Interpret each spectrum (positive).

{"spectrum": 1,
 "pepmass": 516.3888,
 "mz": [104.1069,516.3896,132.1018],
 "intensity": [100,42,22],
 "label": ["C5H14NO+","C28H54NO7+ (precursor)","C6H14NO2+"]}
ID: [M+H]+ of C28H53NO7; a weak lead is LDGCC 18:1, CCCCCCCCC=CCCCCCCCC(=O)OCC(O)COC(OCC[N+](C)(C)C)C(=O)[O-] or something close to it. Confidence 0.63. Observed at 18.1 min.
Structure candidates for C28H53NO7 [M+H]+, most likely first: LDGCC 18:1, CCCCCCCCC=CCCCCCCCC(=O)OCC(O)COC(OCC[N+](C)(C)C)C(=O)[O-]: 63%; something else: 37%

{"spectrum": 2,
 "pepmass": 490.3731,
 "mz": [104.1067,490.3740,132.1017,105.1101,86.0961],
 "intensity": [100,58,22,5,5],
 "label": ["C5H14NO+","C26H52NO7+ (precursor)","C6H14NO2+","","C5H12N+"]}
ID: Likely LDGCC 16:0, CCCCCCCCCCCCCCCC(=O)OCC(O)COC(OCC[N+](C)(C)C)C(=O)[O-] or a close isomer (C26H51NO7, [M+H]+). Confidence 0.84. Observed at 17.9 min.
Structure candidates for C26H51NO7 [M+H]+, most likely first: LDGCC 16:0, CCCCCCCCCCCCCCCC(=O)OCC(O)COC(OCC[N+](C)(C)C)C(=O)[O-]: 84%; something else: 16%

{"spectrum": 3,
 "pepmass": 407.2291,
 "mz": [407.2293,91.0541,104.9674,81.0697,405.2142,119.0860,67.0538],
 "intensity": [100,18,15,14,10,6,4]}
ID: Low-mass fragments fit 91.0541 C7H7+, 81.0697 C6H9+, 67.0538 C5H7+. Commonly read as 91.0541 (benzyl or tropylium), though other structures fit. No confident formula. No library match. Observed at 17.8 min.

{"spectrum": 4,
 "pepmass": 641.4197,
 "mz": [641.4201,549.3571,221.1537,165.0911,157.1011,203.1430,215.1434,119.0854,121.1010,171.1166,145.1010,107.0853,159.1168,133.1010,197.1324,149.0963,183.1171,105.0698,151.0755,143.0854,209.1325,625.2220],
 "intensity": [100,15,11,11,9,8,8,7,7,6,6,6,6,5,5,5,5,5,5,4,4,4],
 "label": ["C42H57O5+ (precursor)","C35H49O5+ (C7H8 lost)","C14H21O2+","C10H13O2+","C12H13+","C14H19O+","C15H19O+","C9H11+","C9H13+","C13H15+","C11H13+","C8H11+","C12H15+","C10H13+","C15H17+","C10H13O+","C14H15+","C8H9+","C9H11O2+","C11H11+","C16H17+",""]}
ID: Composition C42H57O5+; not identified further. Confidence 0.95. Observed at 17.9 min.
Structure candidates for C42H58O6 [M+H-H2O]+, most likely first: Fucoxanthin, CC(=O)OC1CC(C)(C)C(=C=CC(C)=CC=CC(C)=CC=CC=C(C)C=CC=C(C)C(=O)CC23OC2(C)CC(O)CC3(C)C)C(C)(O)C1: 23%; something else: 77%

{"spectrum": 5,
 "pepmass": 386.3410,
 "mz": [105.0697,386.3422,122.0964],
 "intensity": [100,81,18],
 "label": ["C8H9+","C26H44NO+ (precursor)","C8H12N+"]}
ID: A weak lead: FA 18:1 amide of phenethylamine, C26H43NO, [M+H]+. Confidence 0.66. Observed at 18.2 min.

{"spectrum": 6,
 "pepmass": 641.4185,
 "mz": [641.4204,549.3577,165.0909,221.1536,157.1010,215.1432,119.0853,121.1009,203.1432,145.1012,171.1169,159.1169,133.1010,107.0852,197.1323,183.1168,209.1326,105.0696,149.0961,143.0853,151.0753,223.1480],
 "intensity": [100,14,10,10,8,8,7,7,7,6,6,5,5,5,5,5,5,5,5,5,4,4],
 "label": ["C42H57O5+ (precursor)","C35H49O5+ (C7H8 lost)","C10H13O2+","C14H21O2+","C12H13+","C15H19O+","C9H11+","C9H13+","C14H19O+","C11H13+","C13H15+","C12H15+","C10H13+","C8H11+","C15H17+","C14H15+","C16H17+","C8H9+","C10H13O+","C11H11+","C9H11O2+","C17H19+"]}
ID: Composition C42H57O5+; not identified further. Class: Prenol lipids. Confidence 0.95. Observed at 18.0 min.
Structure candidates for C42H58O6 [M+H-H2O]+, most likely first: Fucoxanthin, CC(=O)OC1CC(C)(C)C(=C=CC(C)=CC=CC(C)=CC=CC=C(C)C=CC=C(C)C(=O)CC23OC2(C)CC(O)CC3(C)C)C(C)(O)C1: 23%; something else: 77%

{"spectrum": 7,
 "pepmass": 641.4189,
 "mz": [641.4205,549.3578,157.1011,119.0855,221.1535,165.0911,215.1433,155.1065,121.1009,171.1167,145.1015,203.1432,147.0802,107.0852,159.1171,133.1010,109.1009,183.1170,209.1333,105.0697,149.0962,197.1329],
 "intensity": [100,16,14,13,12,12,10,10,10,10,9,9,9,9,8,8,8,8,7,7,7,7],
 "label": ["C42H57O5+ (precursor)","C35H49O5+ (C7H8 lost)","C12H13+","C9H11+","C14H21O2+","C10H13O2+","C15H19O+","C9H15O2+","C9H13+","C13H15+","C11H13+","C14H19O+","C10H11O+","C8H11+","C12H15+","C10H13+","C8H13+","C14H15+","","C8H9+","C10H13O+",""]}
ID: Composition C42H57O5+; not identified further. Confidence 0.95. Observed at 18.2 min.
Structure candidates for C42H58O6 [M+H-H2O]+, most likely first: Fucoxanthin, CC(=O)OC1CC(C)(C)C(=C=CC(C)=CC=CC(C)=CC=CC=C(C)C=CC=C(C)C(=O)CC23OC2(C)CC(O)CC3(C)C)C(C)(O)C1: 23%; something else: 77%

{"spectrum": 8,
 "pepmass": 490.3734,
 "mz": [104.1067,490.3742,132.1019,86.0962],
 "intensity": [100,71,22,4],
 "label": ["C5H14NO+","C26H52NO7+ (precursor)","C6H14NO2+","C5H12N+"]}
ID: Likely LDGCC 16:0, CCCCCCCCCCCCCCCC(=O)OCC(O)COC(OCC[N+](C)(C)C)C(=O)[O-] or a close isomer (C26H51NO7, [M+H]+). Confidence 0.84. Observed at 18.0 min.
Structure candidates for C26H51NO7 [M+H]+, most likely first: LDGCC 16:0, CCCCCCCCCCCCCCCC(=O)OCC(O)COC(OCC[N+](C)(C)C)C(=O)[O-]: 84%; something else: 16%

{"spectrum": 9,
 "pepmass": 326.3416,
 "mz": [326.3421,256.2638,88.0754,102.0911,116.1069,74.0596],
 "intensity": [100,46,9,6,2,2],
 "label": ["C21H44NO+ (precursor)","C16H34NO+ (C5H10 lost)","C4H10NO+","C5H12NO+","C6H14NO+","C3H8NO+"]}
ID: Ion C21H44NO+, likely [M+H]+ of C21H43NO; structure open. Confidence 0.97. Observed at 18.2 min.
Structure candidates for C21H43NO [M+H]+, most likely first: amylamine-C16:0, CCCCCCCCCCCCCCCC(=O)NCCCCC: 16%; N-(3-methylbutyl)hexadecanamide, CCCCCCCCCCCCCCCC(=O)NCCC(C)C: 10%; CCCCCCCCCCCCCCCC(=O)NCC(C)CC (in silico): 6%; something else: 68%

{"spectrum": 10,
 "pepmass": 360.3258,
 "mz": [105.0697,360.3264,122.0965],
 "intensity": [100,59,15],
 "label": ["C8H9+","C24H42NO+ (precursor)","C8H12N+"]}
ID: [M+H]+ of C24H41NO; a weak lead is C16 0 N-Acyl 2-phenylethylamine, CCCCCCCCCCCCCCCC(=O)NCCc1ccccc1 or something close to it. Confidence 0.59. Observed at 18.0 min.
Structure candidates for C24H41NO [M+H]+, most likely first: C16 0 N-Acyl 2-phenylethylamine, CCCCCCCCCCCCCCCC(=O)NCCc1ccccc1: 22%; something else: 78%

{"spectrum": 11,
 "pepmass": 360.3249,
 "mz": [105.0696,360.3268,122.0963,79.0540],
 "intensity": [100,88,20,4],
 "label": ["C8H9+","C24H42NO+ (precursor)","C8H12N+","C6H7+"]}
ID: [M+H]+ of C24H41NO; a weak lead is C16 0 N-Acyl 2-phenylethylamine, CCCCCCCCCCCCCCCC(=O)NCCc1ccccc1 or something close to it. Confidence 0.59. Observed at 18.0 min.
Structure candidates for C24H41NO [M+H]+, most likely first: C16 0 N-Acyl 2-phenylethylamine, CCCCCCCCCCCCCCCC(=O)NCCc1ccccc1: 22%; something else: 78%

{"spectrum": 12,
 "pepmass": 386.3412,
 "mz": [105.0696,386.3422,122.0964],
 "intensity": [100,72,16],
 "label": ["C8H9+","C26H44NO+ (precursor)","C8H12N+"]}
ID: A weak lead: FA 18:1 amide of phenethylamine, C26H43NO, [M+H]+. Confidence 0.53. Observed at 18.2 min.

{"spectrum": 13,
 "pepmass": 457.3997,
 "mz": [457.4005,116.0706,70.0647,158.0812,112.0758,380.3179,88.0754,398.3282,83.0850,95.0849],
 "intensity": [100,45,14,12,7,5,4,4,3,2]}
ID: Formula candidates: C26H53N2O4+ (84% of fragment height). Top candidate: [M+H]+ of C26H52N2O4. If C26H53N2O4+: peaks explained: 158.0812 C7H12NO3+, 116.0706 C5H10NO2+, 112.0758 C6H10NO+, 95.0849 C7H11+, 88.0754 C4H10NO+, 83.0850 C6H11+, 70.0647 C4H8N+. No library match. Observed at 17.8 min.

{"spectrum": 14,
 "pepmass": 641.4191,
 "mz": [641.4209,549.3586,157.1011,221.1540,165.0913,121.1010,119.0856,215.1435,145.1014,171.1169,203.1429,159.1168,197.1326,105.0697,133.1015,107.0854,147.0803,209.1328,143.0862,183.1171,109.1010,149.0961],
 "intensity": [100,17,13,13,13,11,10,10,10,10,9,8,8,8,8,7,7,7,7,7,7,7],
 "label": ["C42H57O5+ (precursor)","","C12H13+","C14H21O2+","C10H13O2+","C9H13+","C9H11+","","C11H13+","C13H15+","C14H19O+","C12H15+","C15H17+","C8H9+","C10H13+","C8H11+","C10H11O+","C16H17+","","C14H15+","C8H13+","C10H13O+"]}
ID: Composition C42H57O5+; not identified further. Confidence 0.95. Observed at 18.2 min.
Structure candidates for C42H58O6 [M+H-H2O]+, most likely first: Fucoxanthin, CC(=O)OC1CC(C)(C)C(=C=CC(C)=CC=CC(C)=CC=CC=C(C)C=CC=C(C)C(=O)CC23OC2(C)CC(O)CC3(C)C)C(C)(O)C1: 23%; something else: 77%

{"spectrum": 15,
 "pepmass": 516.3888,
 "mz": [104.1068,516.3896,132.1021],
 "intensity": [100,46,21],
 "label": ["C5H14NO+","C28H54NO7+ (precursor)","C6H14NO2+"]}
ID: [M+H]+ of C28H53NO7; a weak lead is LDGCC 18:1, CCCCCCCCC=CCCCCCCCC(=O)OCC(O)COC(OCC[N+](C)(C)C)C(=O)[O-] or something close to it. Confidence 0.63. Observed at 17.8 min.
Structure candidates for C28H53NO7 [M+H]+, most likely first: LDGCC 18:1, CCCCCCCCC=CCCCCCCCC(=O)OCC(O)COC(OCC[N+](C)(C)C)C(=O)[O-]: 63%; something else: 37%

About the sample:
Source: Dichothrix
Acquired on: impact II
Preparation in this study: Organic extracts (MeOH; BuOH and EtOAc fractions of Dichothrix) analyzed by LC-MS/MS on a Bruker impact II.
Run details: extract: ethyl acetate
Dataset: Sea Urchin Feeding studies
Accession: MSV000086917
